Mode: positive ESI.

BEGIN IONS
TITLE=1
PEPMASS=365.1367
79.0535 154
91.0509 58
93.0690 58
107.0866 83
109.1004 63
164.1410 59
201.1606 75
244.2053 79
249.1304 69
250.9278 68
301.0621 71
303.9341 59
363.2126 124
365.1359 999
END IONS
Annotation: Ion formula probably C20H22NaO5+. This scan alone may not settle the call. Retention 266 s.

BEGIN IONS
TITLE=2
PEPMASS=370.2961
83.0877 28
85.0288 539 C4H5O2+
109.1025 38
111.1165 35 C8H15+
125.0971 37
139.1125 35 C9H15O+
144.1035 52
149.0614 38
157.0504 31 C7H9O4+
209.0537 34
209.1879 35
311.2201 68
368.2822 49
370.2953 999 precursor
END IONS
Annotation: Ion formula probably C21H40NO4+. Confidence 0.84. Retention 266 s.

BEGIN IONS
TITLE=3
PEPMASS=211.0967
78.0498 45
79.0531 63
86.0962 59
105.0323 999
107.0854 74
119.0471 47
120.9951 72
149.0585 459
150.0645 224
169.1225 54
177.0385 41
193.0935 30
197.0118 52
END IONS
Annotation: The ion is C11H15O4+. This scan alone may not settle the call. Retention 254 s.

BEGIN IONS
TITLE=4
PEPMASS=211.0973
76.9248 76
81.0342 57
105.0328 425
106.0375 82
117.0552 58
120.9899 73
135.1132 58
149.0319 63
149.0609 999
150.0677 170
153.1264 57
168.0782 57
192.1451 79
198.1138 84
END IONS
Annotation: The ion is C11H15O4+. This scan alone may not settle the call. Retention 249 s.

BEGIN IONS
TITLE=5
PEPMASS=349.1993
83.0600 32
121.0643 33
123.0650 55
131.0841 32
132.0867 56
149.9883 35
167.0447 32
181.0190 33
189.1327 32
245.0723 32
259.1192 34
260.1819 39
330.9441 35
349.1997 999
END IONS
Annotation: The ion is C18H30NaO5+. Another ion of the same compound would help confirm this. Retention 245 s.

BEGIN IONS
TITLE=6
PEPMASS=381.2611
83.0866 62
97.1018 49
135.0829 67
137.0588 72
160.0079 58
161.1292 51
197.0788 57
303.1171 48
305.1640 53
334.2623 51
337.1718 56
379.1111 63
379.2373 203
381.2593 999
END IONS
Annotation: No formula scored well. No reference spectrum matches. Retention 266 s.

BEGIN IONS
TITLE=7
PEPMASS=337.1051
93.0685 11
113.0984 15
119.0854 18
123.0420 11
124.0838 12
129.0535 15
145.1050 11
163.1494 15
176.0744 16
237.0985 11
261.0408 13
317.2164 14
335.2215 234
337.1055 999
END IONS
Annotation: The ion is C18H18NaO5+. Another ion of the same compound would help confirm this. Retention 261 s.

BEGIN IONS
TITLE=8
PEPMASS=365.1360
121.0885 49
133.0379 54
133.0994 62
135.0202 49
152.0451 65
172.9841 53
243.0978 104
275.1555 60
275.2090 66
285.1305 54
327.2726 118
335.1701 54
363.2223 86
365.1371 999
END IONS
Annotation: Ion formula probably C20H22NaO5+. This scan alone may not settle the call. Retention 265 s.

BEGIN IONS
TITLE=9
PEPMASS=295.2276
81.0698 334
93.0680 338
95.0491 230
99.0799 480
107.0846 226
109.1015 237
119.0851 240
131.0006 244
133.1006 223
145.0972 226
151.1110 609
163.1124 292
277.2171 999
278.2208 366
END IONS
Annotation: The ion is C18H31O3+. Some main peaks are unassigned, so the spectrum may be mixed. Retention 259 s.

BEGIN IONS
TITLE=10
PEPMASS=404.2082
83.0483 78 C5H7O+
85.0282 42 C4H5O2+
91.0538 66 C7H7+
93.0704 109 C7H9+
105.0700 999 C8H9+
106.0719 62
121.0651 354 C8H9O+
122.0696 42
129.0533 156
147.0652 85 C6H11O4+
184.0980 49
263.1428 57 C19H19O+
267.1201 86
387.1796 75 C22H27O6+ loss of NH3
END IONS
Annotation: Likely formula C22H26O6 ([M+NH4]+, ion C22H30NO6+). Confidence 0.89. Retention 246 s.
Candidates for C22H26O6 [M+NH4]+, with the chance of each: Cc1ccc(C2OC3COC(c4ccc(C)cc4)OC3C(C(O)CO)O2)cc1: 47%; Cc1ccc(C2OCC(C(O)C(O)C3COC(c4ccc(C)cc4)O3)O2)cc1: 9%; Cc1ccccc1C1OC2COC(c3ccccc3C)OC2C(C(O)CO)O1: 4%; Cc1ccc(C2OCC(C3OC(c4ccc(C)cc4)OC3C(O)CO)O2)cc1: 3%; something else: 37%

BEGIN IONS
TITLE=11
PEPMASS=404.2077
91.0554 133
105.0691 999 C8H9+
106.0722 100
121.0649 656 C8H9O+
122.0621 165
129.0574 137
147.0628 143
153.0235 98
176.1470 143
215.0274 131
232.1740 92
267.1281 145
288.2713 94
387.1854 112
END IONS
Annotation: Ion formula probably C22H30NO6+. This scan alone may not settle the call. Confidence 0.88. Retention 247 s.
Candidates for C22H26O6 [M+NH4]+, with the chance of each: Cc1ccc(C2OC3COC(c4ccc(C)cc4)OC3C(C(O)CO)O2)cc1: 31%; something else: 69%

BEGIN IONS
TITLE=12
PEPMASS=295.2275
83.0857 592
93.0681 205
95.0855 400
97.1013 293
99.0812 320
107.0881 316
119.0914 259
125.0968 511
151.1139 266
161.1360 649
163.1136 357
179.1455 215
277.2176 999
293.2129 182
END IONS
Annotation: The ion is C18H31O3+. Retention 260 s.

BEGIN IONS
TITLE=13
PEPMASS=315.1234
81.0696 50 C6H9+
83.0851 34
99.0813 51 C6H11O+
105.0336 351 C7H5O+ benzoyl
106.0385 41
107.0841 51
117.0705 40 C9H9+
141.0619 34
149.0599 999 C9H9O2+ (piece *CCOC(=O)c1ccccc1)
150.0602 145
161.0669 35
205.0978 34
277.2095 68
279.2340 35
END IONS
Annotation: [M+H]+ of C18H18O5, probably Diethylene glycol dibenzoate, O=C(OCCOCCOC(=O)c1ccccc1)c1ccccc1. This scan alone may not settle the call. Confidence 0.75. Retention 267 s.
Candidates for C18H18O5 [M+H]+, with the chance of each: Diethylene glycol dibenzoate, O=C(OCCOCCOC(=O)c1ccccc1)c1ccccc1: 75%; something else: 25%

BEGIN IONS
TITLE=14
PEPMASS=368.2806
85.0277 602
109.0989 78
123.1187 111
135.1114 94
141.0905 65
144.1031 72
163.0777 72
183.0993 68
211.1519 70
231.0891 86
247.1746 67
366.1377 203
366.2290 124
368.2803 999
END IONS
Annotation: The ion is C21H38NO4+. This scan alone may not settle the call. Retention 252 s.

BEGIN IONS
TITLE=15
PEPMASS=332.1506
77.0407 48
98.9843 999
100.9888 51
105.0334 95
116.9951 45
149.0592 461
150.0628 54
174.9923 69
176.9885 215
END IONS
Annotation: The ion is C18H22NO5+. Some main peaks are unassigned, so the spectrum may be mixed. Retention 255 s.

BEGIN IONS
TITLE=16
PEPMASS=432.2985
92.0113 86
99.0778 102
136.0612 999 C5H6N5+
137.0473 201 C7H7NO2+•
149.0589 180 C9H9O2+
165.0695 82 C13H9+
167.1452 81
199.1347 99
228.0922 84
359.1283 81
384.2602 82
409.1884 82
430.3087 84
432.2961 428 precursor
END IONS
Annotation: Likely formula C23H37N5O3 ([M+H]+, ion C23H38N5O3+). This scan alone may not settle the call. Confidence 0.71. Retention 247 s.
Candidates for C23H37N5O3 [M+H]+, with the chance of each: O=C(O)CCCCCCCCCCCCCCCCC(=O)Nc1ncnc2nc[nH]c12 (in silico): 7%; 9-(6-aminopurin-9-yl)-8-oxooctadecanoic acid, CCCCCCCCCC(C(=O)CCCCCCC(=O)O)n1cnc2c(N)ncnc21: 4%; CCCCCCCCCCCCC(=O)Nc1ncnc2c1ncn2C1CCC(CO)O1: 4%; 10-(6-aminopurin-9-yl)-8-oxooctadecanoic acid, CCCCCCCCC(CC(=O)CCCCCCC(=O)O)n1cnc2c(N)ncnc21: 3%; something else: 82%

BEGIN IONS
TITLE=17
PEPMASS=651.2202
133.0893 78
149.1093 58
169.0538 51
198.0973 55
336.9514 52
337.1043 999 C18H18NaO5+
338.0565 62
338.1109 254
383.1924 59
416.2658 59
647.3892 58
648.3326 57
648.4582 85
649.3416 88
END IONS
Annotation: Ion formula probably C36H36NaO10+. This scan alone may not settle the call. Confidence 0.80. Retention 248 s.

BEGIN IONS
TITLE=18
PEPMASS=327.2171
81.0698 154 C6H9+
95.0859 232 C7H11+
121.1003 246 C9H13+
135.0810 124 C9H11O+
135.1149 274
145.1040 131
147.1165 133 C11H15+
167.1057 163 C10H15O2+
171.1174 153 C13H15+
263.2007 686 C17H27O2+ loss of CH2O2 + H2O
273.1858 625 C18H25O2+ loss of 3 H2O
291.1963 999 C18H27O3+ loss of 2 H2O
292.1981 174
309.2013 141
END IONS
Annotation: Likely formula C18H30O5 ([M+H]+, ion C18H31O5+). Confidence 0.79. Retention 245 s.

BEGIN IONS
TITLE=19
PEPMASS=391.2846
95.0854 64 C7H11+
119.0879 69
121.1001 50
131.0867 71
145.0977 65
147.1191 52
159.1186 81
319.2419 75 C24H31+ loss of H8O4
337.2526 310 C24H33O+ loss of 3 H2O
338.2538 112
355.2631 999 C24H35O2+ loss of 2 H2O
356.2654 165
373.2719 283
374.2796 57
END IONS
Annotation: [M+H]+ of C24H38O4; a weak lead is 3a,7k-chenodeoxy-cholic-acid, CC(CCC(=O)O)C1CCC2C3C(=O)CC4CC(O)CCC4(C)C3CCC12C or something close to it. Likely class: Steroids and steroid derivatives. Confidence 0.65. Retention 259 s.
Candidates, with the chance of each: 3a,7k-chenodeoxy-cholic-acid, CC(CCC(=O)O)C1CCC2C3C(=O)CC4CC(O)CCC4(C)C3CCC12C as [M+H]+: 30%; 3beta-Hydroxy-11-oxo-5beta-cholan-24-oic Acid, CC(CCC(=O)O)C1CCC2C3CCC4CC(O)CCC4(C)C3C(=O)CC12C as [M+H]+: 9%; CC(CCC(=O)O)C1CCC2C3CC(=O)C4CC(O)CCC4(C)C3CCC12C as [M+H]+: 8%; 6a,12a-Dihydroxylithocholic acid, CC(CCC(=O)O)C1CCC2C3CC(O)C4CC(O)CCC4(C)C3CC(O)C12C as [M+H-H2O]+: 5%; CC(CCC(=O)O)C1CCC2C3CCC4CCCCC4(C)C3C(=O)C(O)C12C as [M+H]+: 3%; something else: 45%

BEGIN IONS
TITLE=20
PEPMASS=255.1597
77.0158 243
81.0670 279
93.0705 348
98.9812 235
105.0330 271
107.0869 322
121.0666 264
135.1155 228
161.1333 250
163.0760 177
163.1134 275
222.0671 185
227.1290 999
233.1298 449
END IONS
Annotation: The ion is C14H23O4+. This scan alone may not settle the call. Some main peaks are unassigned, so the spectrum may be mixed. Retention 258 s.

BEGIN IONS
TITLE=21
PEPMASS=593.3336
120.0798 229 C8H10N+
124.0753 103 C7H10NO+
180.1021 999 C10H14NO2+
181.1049 190
203.0881 68
227.1302 93
237.1021 72 C15H13N2O+
267.1258 90
303.1704 697 C17H23N2O3+
304.1777 239 C17H24N2O3+•
343.1646 107 C19H23N2O4+
468.2542 181 C31H34NO3+
590.3796 68
591.3682 82
END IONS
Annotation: Likely formula C33H44N4O6 ([M+H]+, ion C33H45N4O6+). Likely class: Tetrapyrroles and derivatives. Confidence 0.88. Retention 247 s.
Candidates for C33H44N4O6 [M+H]+, with the chance of each: Urobilinogen, CCC1=C(C)C(Cc2[nH]c(Cc3[nH]c(CC4NC(=O)C(C)=C4CC)c(C)c3CCC(=O)O)c(CCC(=O)O)c2C)NC1=O: 46%; something else: 54%

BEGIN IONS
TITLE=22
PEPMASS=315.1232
79.0556 47
95.0846 30
97.1011 44 C7H13+
105.0336 147 C7H5O+
106.0420 40
149.0596 999 C9H9O2+
150.0648 145
151.1473 32
END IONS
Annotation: Likely formula C18H18O5 ([M+H]+, ion C18H19O5+). This scan alone may not settle the call. Confidence 0.75. Retention 268 s.
Candidates for C18H18O5 [M+H]+, with the chance of each: Diethylene glycol dibenzoate, O=C(OCCOCCOC(=O)c1ccccc1)c1ccccc1: 31%; something else: 69%

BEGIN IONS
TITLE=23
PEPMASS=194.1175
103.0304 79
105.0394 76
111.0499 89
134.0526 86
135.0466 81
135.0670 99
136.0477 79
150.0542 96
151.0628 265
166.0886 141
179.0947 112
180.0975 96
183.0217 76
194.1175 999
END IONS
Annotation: Likely formula C11H15NO2 ([M+H]+, ion C11H16NO2+). Retention 260 s.

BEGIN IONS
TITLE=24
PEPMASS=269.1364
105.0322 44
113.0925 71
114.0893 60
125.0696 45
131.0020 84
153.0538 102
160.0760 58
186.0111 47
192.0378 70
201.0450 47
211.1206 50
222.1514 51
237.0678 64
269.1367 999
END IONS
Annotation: Ion formula probably C12H22NaO5+. Another ion of the same compound would help confirm this. Retention 252 s.

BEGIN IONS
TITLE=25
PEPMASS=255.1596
79.0534 194 C6H7+
97.0629 143
107.0847 339 C8H11+
118.9205 166
121.1034 178
135.1167 484 C10H15+
138.8977 122
154.9404 161
163.1124 253 C11H15O+ loss of C3H8O3
181.0877 222
181.1214 145 C11H17O2+ loss of C3H6O2
227.1271 999 C12H19O4+ loss of C2H4
228.1381 180
247.9389 143
END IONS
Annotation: Likely formula C14H22O4 ([M+H]+, ion C14H23O4+). Confidence 0.80. Retention 256 s.
Candidates for C14H22O4 [M+H]+, with the chance of each: CCOC(=O)CC1(C)CCC2C1C(=O)OC2(C)C: 22%; CCOC(=O)CCC12CCC(C(=O)O)(CC1)CC2: 12%; something else: 66%

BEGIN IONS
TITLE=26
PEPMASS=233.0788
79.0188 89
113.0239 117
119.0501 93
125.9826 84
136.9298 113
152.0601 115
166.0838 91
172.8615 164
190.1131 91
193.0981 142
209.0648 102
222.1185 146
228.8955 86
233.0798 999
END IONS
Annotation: Ion formula probably C11H14NaO4+. This scan alone may not settle the call. Retention 255 s.

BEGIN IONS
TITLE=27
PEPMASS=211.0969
84.9589 80
100.9875 99 C3HO4+
105.0330 686 C7H5O+ benzoyl
109.0511 73
113.0370 112
118.0395 85
124.0728 87
125.0631 90
125.9859 107
137.0579 97
149.0328 184
149.0589 999 C9H9O2+ (piece *CCOC(=O)c1ccccc1)
169.0681 87
183.1531 78
END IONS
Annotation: [M+H]+ of C11H14O4, probably 2-(2-Hydroxyethoxy)ethyl benzoate, O=C(OCCOCCO)c1ccccc1. Likely class: Benzene and substituted derivatives. This scan alone may not settle the call. Confidence 0.77. Retention 250 s.
Candidates for C11H14O4 [M+H]+, with the chance of each: 2-(2-Hydroxyethoxy)ethyl benzoate, O=C(OCCOCCO)c1ccccc1: 77%; something else: 23%

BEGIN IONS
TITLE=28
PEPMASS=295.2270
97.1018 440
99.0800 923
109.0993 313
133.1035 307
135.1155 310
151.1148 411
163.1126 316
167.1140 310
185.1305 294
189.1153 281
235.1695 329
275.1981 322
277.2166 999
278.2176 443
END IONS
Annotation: The ion is C18H31O3+. Some main peaks are unassigned, so the spectrum may be mixed. Retention 260 s.

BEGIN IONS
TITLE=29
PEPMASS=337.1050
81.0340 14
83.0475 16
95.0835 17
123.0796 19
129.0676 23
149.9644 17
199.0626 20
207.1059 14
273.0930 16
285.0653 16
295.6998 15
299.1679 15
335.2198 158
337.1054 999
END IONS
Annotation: The ion is C18H18NaO5+. Another ion of the same compound would help confirm this. Retention 264 s.

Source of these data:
Organism: Homo sapiens
Instrument: maXis
Extract: ethanol extraction
Recent antibiotic use: <1 week
Material: stool
Title: CMI - UVA Fecal Metabolomics 10.11.2018
Repository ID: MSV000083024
